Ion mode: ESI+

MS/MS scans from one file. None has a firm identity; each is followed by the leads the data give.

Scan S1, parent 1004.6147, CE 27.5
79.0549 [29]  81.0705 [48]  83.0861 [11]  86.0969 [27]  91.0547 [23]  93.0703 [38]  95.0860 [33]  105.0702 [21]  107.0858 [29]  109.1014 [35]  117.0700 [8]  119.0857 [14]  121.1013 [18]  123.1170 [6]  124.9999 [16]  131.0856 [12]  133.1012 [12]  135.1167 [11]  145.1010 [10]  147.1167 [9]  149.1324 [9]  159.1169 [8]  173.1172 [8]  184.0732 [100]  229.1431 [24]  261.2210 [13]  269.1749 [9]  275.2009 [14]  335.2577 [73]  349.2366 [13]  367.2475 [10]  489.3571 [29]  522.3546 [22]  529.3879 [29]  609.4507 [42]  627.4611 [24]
Fragments with one fitting formula: 173.1172 C9H17O3+, 159.1169 C12H15+, 149.1324 C11H17+, 147.1167 C11H15+, 145.1010 C11H13+, 135.1167 C10H15+, 133.1012 C10H13+, 131.0856 C10H11+, 123.1170 C9H15+, 121.1013 C9H13+, 119.0857 C9H11+, 117.0700 C9H9+, 109.1014 C8H13+, 107.0858 C8H11+, 105.0702 C8H9+, 95.0860 C7H11+, 93.0703 C7H9+, 91.0547 C7H7+, 86.0969 C5H12N+, 83.0861 C6H11+, 81.0705 C6H9+. Formula: undetermined. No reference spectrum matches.

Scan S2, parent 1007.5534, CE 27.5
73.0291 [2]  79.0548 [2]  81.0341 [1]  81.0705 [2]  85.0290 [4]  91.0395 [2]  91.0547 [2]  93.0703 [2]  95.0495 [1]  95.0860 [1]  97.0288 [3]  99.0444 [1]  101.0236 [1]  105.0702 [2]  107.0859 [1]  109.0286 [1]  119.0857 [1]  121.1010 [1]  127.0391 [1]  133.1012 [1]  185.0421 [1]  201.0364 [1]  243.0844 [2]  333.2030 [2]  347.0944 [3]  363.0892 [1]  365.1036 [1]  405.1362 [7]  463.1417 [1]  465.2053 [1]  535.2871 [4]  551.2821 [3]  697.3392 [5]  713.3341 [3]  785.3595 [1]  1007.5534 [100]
Best ion formula, uncertain: C51H84NaO18+. Estimated probability 0.64.
Peak assignments: 73.0291: C3H5O2+; 79.0548: C6H7+; 81.0341: C5H5O+; 81.0705: C6H9+; 85.0290: C4H5O2+; 91.0395: C3H7O3+; 91.0547: C7H7+; 93.0703: C7H9+; 95.0495: C6H7O+; 95.0860: C7H11+; 97.0288: C5H5O2+; 99.0444: C5H7O2+; 101.0236: C4H5O3+; 105.0702: C8H9+; 107.0859: C8H11+; 109.0286: C6H5O2+; 119.0857: C9H11+; 121.1010: C9H13+; 127.0391: C6H7O3+; 133.1012: C10H13+; 185.0421: C6H10NaO5+; 201.0364: C6H10NaO6+; 243.0844: C9H16NaO6+; 333.2030: C18H30NaO4+; 347.0944: C12H20NaO10+; 363.0892: C12H20NaO11+; 405.1362: C15H26NaO11+; 463.1417: C17H28NaO13+; 697.3392: C33H54NaO14+; 713.3341: C33H54NaO15+; 1007.5534: C51H84NaO18+ precursor

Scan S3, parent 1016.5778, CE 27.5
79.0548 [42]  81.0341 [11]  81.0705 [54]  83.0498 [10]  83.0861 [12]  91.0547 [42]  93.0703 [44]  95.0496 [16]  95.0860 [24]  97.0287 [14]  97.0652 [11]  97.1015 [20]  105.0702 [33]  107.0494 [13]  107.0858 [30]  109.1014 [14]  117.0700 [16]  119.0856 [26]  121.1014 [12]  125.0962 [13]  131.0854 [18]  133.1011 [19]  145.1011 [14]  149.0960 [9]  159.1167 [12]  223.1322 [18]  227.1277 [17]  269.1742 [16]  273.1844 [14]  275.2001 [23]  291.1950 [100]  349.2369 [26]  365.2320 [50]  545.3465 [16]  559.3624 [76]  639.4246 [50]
Best ion formula, uncertain: C51H86NO19+. Estimated probability 0.56.
Peak assignments: 79.0548: C6H7+; 81.0341: C5H5O+; 81.0705: C6H9+; 83.0498: C5H7O+; 83.0861: C6H11+; 91.0547: C7H7+; 93.0703: C7H9+; 95.0496: C6H7O+; 95.0860: C7H11+; 97.0287: C5H5O2+; 97.0652: C6H9O+; 97.1015: C7H13+; 105.0702: C8H9+; 107.0494: C7H7O+; 107.0858: C8H11+; 109.1014: C8H13+; 117.0700: C9H9+; 119.0856: C9H11+; 121.1014: C9H13+; 125.0962: C8H13O+; 131.0854: C10H11+; 133.1011: C10H13+; 145.1011: C11H13+; 149.0960: C10H13O+; 159.1167: C12H15+; 223.1322: C13H19O3+; 227.1277: C12H19O4+; 269.1742: C15H25O4+; 273.1844: C18H25O2+; 275.2001: C18H27O2+; 291.1950: C18H27O3+; 349.2369: C21H33O4+; 365.2320: C21H33O5+; 559.3624: C33H51O7+; 639.4246: C39H59O7+

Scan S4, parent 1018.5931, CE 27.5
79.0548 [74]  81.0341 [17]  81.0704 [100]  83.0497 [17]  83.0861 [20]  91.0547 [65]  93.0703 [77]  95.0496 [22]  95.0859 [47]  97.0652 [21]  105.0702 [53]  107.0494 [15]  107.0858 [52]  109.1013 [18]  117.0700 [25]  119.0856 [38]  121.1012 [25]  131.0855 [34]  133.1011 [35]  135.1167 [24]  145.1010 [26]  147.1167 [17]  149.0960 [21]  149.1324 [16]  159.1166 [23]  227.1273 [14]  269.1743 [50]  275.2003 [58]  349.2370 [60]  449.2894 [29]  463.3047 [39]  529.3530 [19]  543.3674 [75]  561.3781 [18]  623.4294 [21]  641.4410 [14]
Best ion formula, uncertain: C51H88NO19+. Estimated probability 0.56.
Peak assignments: 79.0548: C6H7+; 81.0341: C5H5O+; 81.0704: C6H9+; 83.0497: C5H7O+; 83.0861: C6H11+; 91.0547: C7H7+; 93.0703: C7H9+; 95.0496: C6H7O+; 95.0859: C7H11+; 97.0652: C6H9O+; 105.0702: C8H9+; 107.0494: C7H7O+; 107.0858: C8H11+; 109.1013: C8H13+; 117.0700: C9H9+; 119.0856: C9H11+; 121.1012: C9H13+; 131.0855: C10H11+; 133.1011: C10H13+; 135.1167: C10H15+; 145.1010: C11H13+; 147.1167: C11H15+; 149.0960: C10H13O+; 149.1324: C11H17+; 159.1166: C12H15+; 227.1273: C12H19O4+; 269.1743: C15H25O4+; 275.2003: C18H27O2+; 349.2370: C21H33O4+; 449.2894: C26H41O6+; 463.3047: C27H43O6+; 561.3781: C33H53O7+; 641.4410: C39H61O7+

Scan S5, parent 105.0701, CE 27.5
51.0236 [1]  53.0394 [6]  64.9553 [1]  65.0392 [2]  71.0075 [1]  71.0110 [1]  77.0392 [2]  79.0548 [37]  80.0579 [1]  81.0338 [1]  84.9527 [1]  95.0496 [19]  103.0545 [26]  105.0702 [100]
The ion is C8H9+.

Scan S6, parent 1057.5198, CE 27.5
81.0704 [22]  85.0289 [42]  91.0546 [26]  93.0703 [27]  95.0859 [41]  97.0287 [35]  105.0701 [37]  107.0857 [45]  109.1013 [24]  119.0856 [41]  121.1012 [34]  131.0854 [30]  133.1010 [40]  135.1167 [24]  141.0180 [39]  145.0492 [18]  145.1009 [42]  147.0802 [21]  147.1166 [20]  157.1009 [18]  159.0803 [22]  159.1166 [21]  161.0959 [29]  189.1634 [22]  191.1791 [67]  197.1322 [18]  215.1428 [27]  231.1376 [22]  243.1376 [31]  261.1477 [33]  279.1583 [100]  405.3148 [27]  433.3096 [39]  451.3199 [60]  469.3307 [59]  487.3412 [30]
Best ion formula, uncertain: C52H81O22+. Estimated probability 0.76.
Peak assignments: 81.0704: C6H9+; 85.0289: C4H5O2+; 91.0546: C7H7+; 93.0703: C7H9+; 95.0859: C7H11+; 97.0287: C5H5O2+; 105.0701: C8H9+; 107.0857: C8H11+; 109.1013: C8H13+; 119.0856: C9H11+; 121.1012: C9H13+; 131.0854: C10H11+; 133.1010: C10H13+; 135.1167: C10H15+; 141.0180: C6H5O4+; 145.0492: C6H9O4+; 145.1009: C11H13+; 147.0802: C10H11O+; 147.1166: C11H15+; 157.1009: C12H13+; 159.0803: C11H11O+; 159.1166: C12H15+; 161.0959: C11H13O+; 189.1634: C14H21+; 191.1791: C14H23+; 197.1322: C15H17+; 215.1428: C15H19O+; 231.1376: C15H19O2+; 243.1376: C16H19O2+; 261.1477: C16H21O3+; 279.1583: C16H23O4+; 405.3148: C29H41O+; 433.3096: C30H41O2+; 451.3199: C30H43O3+; 469.3307: C30H45O4+; 487.3412: C30H47O5+

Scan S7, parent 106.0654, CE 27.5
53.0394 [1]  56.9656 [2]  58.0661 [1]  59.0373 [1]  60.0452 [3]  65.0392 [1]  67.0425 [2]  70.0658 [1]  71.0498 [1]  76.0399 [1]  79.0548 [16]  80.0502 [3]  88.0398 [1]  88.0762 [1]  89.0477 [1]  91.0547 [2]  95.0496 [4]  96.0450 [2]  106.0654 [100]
Likely formula C7H7N ([M+H]+, ion C7H8N+). Estimated probability 0.77.
Peak assignments: 53.0394: C4H5+ loss of C3H3N; 65.0392: C5H5+ loss of C2H3N; 79.0548: C6H7+ loss of HCN; 80.0502: C5H6N+ loss of C2H2; 106.0654: C7H8N+ precursor

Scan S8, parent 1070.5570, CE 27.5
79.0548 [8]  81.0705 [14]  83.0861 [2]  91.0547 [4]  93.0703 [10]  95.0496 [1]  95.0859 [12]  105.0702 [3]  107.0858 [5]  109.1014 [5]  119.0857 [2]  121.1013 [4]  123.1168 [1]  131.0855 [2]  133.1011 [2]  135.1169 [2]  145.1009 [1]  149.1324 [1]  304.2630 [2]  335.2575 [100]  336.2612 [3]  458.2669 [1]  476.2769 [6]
Fragments with one fitting formula: 95.0859 C7H11+, 93.0703 C7H9+, 81.0705 C6H9+, 79.0548 C6H7+. Formula: undetermined. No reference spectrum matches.

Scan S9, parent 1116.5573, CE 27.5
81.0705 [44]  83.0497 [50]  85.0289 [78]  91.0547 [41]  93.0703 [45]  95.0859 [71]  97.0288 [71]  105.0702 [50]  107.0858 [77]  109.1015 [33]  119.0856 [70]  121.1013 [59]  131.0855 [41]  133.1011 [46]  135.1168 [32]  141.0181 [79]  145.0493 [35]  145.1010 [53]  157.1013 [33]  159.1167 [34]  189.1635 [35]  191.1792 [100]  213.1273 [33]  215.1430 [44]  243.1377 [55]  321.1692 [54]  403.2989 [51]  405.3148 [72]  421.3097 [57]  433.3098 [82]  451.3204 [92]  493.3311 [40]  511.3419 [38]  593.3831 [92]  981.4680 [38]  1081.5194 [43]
Best ion formula, uncertain: C54H86NO23+. Estimated probability 0.59.
Chance of each structure for C54H82O23 [M+NH4]+: 0.22 CC=C(C)C(=O)OC1C(OC(C)=O)C2(CO)C(O)CC3(C)C(=CCC4C5(C)CCC(OC6OC(C(=O)O)C(O)C(OC7OCC(O)C(O)C7O)C6OC6OC(CO)C(O)C(O)C6O)C(C)(C=O)C5CCC43C)C2CC1(C)C; 0.05 CC=C(C)C(=O)OC1C(O)C2(COC(C)=O)C(O)CC3(C)C(=CCC4C5(C)CCC(OC6OC(C(=O)O)C(O)C(OC7OCC(O)C(O)C7O)C6OC6OC(CO)C(O)C(O)C6O)C(C)(C=O)C5CCC43C)C2CC1(C)C; 0.03 AzII, CC1=C(O)C(=O)CC(OC2CC(C)(C)CC3C4=CCC5C6(C)CCC(OC7OC(C(=O)O)C(O)C(O)C7OC7OC(C(=O)O)C(O)C(O)C7OC7OC(CO)C(O)C(O)C7O)C(C)(CO)C6CCC5(C)C4(C)CCC23C)O1; 0.70 none of these
Peak assignments: 81.0705: C6H9+; 83.0497: C5H7O+; 85.0289: C4H5O2+; 91.0547: C7H7+; 93.0703: C7H9+; 95.0859: C7H11+; 97.0288: C5H5O2+; 105.0702: C8H9+; 107.0858: C8H11+; 109.1015: C8H13+; 119.0856: C9H11+; 121.1013: C9H13+; 131.0855: C10H11+; 133.1011: C10H13+; 135.1168: C10H15+; 141.0181: C6H5O4+; 145.0493: C6H9O4+; 145.1010: C11H13+; 157.1013: C12H13+; 159.1167: C12H15+; 189.1635: C14H21+; 191.1792: C14H23+; 213.1273: C15H17O+; 215.1430: C15H19O+; 243.1377: C16H19O2+; 321.1692: C18H25O5+; 403.2989: C29H39O+; 405.3148: C29H41O+; 421.3097: C29H41O2+; 433.3098: C30H41O2+; 451.3204: C30H43O3+; 493.3311: C32H45O4+; 511.3419: C32H47O5+; 981.4680: C49H73O20+ loss of C5H13NO3; 1081.5194: C54H81O22+ loss of H2O + NH3

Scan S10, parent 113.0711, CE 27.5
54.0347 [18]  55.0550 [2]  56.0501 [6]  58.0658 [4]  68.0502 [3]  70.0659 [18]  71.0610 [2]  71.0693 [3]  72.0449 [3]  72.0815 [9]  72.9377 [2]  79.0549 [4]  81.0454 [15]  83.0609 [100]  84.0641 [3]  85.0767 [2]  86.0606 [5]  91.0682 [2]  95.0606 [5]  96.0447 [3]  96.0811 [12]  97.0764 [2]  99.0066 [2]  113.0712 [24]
Likely formula C5H8N2O ([M+H]+, ion C5H9N2O+). Estimated probability 0.84.
Peak assignments: 54.0347: C3H4N+ loss of C2H5NO; 56.0501: C3H6N+ loss of C2H3NO; 58.0658: C3H8N+ loss of C2HNO; 70.0659: C4H8N+ loss of HNCO; 81.0454: C4H5N2+ loss of CH4O; 83.0609: C4H7N2+ loss of CH2O; 86.0606: C4H8NO+ loss of HCN; 95.0606: C5H7N2+ loss of H2O; 113.0712: C5H9N2O+ precursor

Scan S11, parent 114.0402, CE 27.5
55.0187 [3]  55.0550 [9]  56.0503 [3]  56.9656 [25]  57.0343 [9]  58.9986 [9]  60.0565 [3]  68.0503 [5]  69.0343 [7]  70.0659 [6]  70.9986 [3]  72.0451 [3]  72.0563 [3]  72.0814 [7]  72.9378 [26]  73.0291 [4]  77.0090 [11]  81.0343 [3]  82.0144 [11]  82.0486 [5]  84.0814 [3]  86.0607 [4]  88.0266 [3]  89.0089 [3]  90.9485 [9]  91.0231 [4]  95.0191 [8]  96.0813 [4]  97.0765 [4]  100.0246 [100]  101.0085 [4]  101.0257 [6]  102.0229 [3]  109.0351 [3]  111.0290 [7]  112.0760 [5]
Likely magnesium adduct ion: MgC3H8NO2+. Estimated probability 0.66.

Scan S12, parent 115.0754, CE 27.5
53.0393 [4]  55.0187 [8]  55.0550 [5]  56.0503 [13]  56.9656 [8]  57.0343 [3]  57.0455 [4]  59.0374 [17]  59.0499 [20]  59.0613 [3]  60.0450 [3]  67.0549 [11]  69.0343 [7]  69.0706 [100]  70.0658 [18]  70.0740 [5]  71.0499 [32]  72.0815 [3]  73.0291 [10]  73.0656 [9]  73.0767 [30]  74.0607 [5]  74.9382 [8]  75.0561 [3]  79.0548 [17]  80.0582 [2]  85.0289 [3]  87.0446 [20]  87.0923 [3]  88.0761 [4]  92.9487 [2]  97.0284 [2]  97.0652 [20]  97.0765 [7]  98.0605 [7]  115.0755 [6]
Precursor loses H2O to 97.0652, C2H4 to 87.0446, 2 H2O to 79.0548, CH2O2 to 69.0706. Fragments with one fitting formula: 97.0652 C6H9O+, 87.0446 C4H7O2+. Formula: undetermined. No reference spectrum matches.

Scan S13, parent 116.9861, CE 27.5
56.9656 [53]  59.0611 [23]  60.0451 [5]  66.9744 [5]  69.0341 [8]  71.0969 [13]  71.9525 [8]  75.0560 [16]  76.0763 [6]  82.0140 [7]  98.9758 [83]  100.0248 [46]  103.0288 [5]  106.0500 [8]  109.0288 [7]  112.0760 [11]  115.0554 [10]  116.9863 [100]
Likely calcium adduct ion: CaC2H5O3+. Estimated probability 0.66.

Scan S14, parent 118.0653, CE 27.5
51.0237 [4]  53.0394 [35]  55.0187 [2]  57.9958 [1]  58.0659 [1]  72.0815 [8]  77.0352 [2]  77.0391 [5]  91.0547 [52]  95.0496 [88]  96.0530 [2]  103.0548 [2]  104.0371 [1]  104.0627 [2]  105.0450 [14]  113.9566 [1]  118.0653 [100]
Best ion formula, uncertain: C8H8N+.

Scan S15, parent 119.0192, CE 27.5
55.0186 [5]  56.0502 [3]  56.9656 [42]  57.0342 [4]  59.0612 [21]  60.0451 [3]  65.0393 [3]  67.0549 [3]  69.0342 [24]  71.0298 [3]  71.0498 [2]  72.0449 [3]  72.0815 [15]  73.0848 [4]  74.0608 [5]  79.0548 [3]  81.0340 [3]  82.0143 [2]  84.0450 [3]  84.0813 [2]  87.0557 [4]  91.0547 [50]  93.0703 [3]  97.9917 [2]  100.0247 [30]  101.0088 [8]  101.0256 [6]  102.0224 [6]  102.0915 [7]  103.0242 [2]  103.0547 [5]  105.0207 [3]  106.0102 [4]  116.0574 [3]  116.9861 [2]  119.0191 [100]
Precursor loses H2O to 101.0088. Formula: undetermined. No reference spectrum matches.

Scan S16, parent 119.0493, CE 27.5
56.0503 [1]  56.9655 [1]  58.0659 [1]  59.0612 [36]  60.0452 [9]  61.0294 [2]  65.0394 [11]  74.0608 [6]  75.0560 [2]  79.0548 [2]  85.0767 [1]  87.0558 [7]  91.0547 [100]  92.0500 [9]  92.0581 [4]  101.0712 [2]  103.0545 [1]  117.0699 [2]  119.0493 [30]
Best ion formula, uncertain: C8H7O+. This spectrum alone may not be enough to confirm it. Estimated probability 0.77.
Chance of each structure: 0.30 Phenylacetic acid, O=C(O)Cc1ccccc1 as [M+H-H2O]+; 0.03 4-ethenylidenecyclohexa-2,5-dien-1-one, C=C=C1C=CC(=O)C=C1 as [M+H]+; 0.67 none of these
Peak assignments: 65.0394: C5H5+ loss of C3H2O; 91.0547: C7H7+ loss of CO; 119.0493: C8H7O+ precursor
